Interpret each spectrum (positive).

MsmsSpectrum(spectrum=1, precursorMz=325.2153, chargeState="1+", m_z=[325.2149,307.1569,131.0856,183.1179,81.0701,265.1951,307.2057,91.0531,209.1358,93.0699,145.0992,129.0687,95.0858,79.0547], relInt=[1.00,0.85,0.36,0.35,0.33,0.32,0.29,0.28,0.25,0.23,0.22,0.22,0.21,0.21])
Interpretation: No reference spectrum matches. No confident formula. Small ions: 131.0856 C10H11+, 95.0858 C7H11+, 93.0699 C7H9+, 81.0701 C6H9+, 79.0547 C6H7+.

MsmsSpectrum(spectrum=2, precursorMz=317.2695, chargeState="1+", m_z=[69.0702,81.0701,95.0851,71.0858,57.0701,97.1011,83.0851,67.0540,107.0853,55.0547,109.1005,79.0536,119.0843,105.0697], relInt=[1.00,0.72,0.70,0.68,0.54,0.53,0.52,0.51,0.45,0.36,0.35,0.32,0.31,0.28], ion=["C5H9+","C6H9+","C7H11+","C5H11+","C4H9+","C7H13+","C6H11+","C5H7+","C8H11+","C4H7+","C8H13+","C6H7+","","C8H9+"])
Interpretation: Likely 9,10-Dihydroxystearic acid, CCCCCCCCC(O)C(O)CCCCCCCC(=O)O or a close isomer (C18H36O4, [M+H]+).

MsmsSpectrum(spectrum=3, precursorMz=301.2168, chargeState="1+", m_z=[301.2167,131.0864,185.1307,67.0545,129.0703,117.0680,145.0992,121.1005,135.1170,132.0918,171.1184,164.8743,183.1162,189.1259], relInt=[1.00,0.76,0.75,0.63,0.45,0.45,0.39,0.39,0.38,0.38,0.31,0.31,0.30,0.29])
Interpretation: Composition C20H29O2+; not identified further.

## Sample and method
Sample origin: Homo sapiens
Instrument: 6545 Q-TOF LC/MS
Sample metadata: dose: 20 uL injection
Title: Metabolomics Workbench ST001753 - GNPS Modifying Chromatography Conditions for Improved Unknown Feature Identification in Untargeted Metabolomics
Tags: GNPS
